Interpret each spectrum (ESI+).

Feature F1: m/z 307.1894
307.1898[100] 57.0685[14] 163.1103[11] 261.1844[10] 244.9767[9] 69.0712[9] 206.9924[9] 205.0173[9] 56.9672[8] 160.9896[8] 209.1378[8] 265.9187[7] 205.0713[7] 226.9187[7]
Tentative composition C18H27O4+. The call may need more than this one scan. RT 14.5 min.

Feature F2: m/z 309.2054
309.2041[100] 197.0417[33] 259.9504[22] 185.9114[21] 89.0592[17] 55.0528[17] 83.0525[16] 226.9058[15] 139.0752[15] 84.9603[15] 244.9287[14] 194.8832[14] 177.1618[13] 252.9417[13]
Losses from the precursor: C5H8O4 to 177.1618. No formula scored well. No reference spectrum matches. RT 14.3 min.

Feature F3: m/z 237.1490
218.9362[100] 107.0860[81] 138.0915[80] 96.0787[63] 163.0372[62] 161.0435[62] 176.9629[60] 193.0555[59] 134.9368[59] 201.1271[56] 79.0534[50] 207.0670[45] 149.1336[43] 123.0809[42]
Losses from the precursor: 2 H2O to 201.1271. No formula scored well. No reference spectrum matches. RT 14.2 min.

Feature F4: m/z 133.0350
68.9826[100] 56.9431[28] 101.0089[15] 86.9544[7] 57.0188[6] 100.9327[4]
Likely magnesium adduct ion: MgC3H9O4+. Confidence 0.74. RT 14.5 min.

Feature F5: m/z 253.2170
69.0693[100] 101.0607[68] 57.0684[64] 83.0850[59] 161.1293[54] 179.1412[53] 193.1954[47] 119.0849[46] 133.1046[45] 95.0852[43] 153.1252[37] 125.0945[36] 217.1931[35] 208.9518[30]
Ion formula C16H29O2+; adduct and structure open. RT 14.3 min.

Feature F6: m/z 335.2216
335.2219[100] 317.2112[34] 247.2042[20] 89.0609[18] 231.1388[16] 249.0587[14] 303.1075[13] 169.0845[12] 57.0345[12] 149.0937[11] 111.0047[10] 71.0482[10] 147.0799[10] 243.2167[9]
Tentative composition C20H31O4+. RT 14.3 min.

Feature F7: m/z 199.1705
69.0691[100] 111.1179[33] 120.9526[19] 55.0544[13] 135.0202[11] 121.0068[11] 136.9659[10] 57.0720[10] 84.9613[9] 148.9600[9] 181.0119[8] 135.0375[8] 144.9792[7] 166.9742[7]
C12H23O2+; most likely C12H22O2 as [M+H]+. No structure assigned. Confidence 0.85. RT 14.4 min.
Assigned peaks: 55.0544 C4H7+ (loss of C8H16O2); 69.0691 C5H9+ (loss of C7H14O2); 111.1179 C8H15+ (loss of C4H8O2)

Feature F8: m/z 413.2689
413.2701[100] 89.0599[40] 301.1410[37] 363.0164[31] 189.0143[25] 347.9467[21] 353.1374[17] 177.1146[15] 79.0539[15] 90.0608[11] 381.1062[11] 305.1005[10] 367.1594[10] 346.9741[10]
Ion formula C24H38NaO4+; adduct and structure open. A better scan would help confirm this. RT 14.6 min.

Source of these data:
Organism: Mus musculus
Instrument: 6545 Q-TOF LC/MS
Health: ARDS (acute respiratory distress syndrome)
Latitude and longitude as deposited: 40.00 N, 83.02 W
Treatment: LPS, no vesicle treatment
Extract: chloroform-methanol-water (1:3:1)
Material: bronchoalveolar lavage fluid
Project: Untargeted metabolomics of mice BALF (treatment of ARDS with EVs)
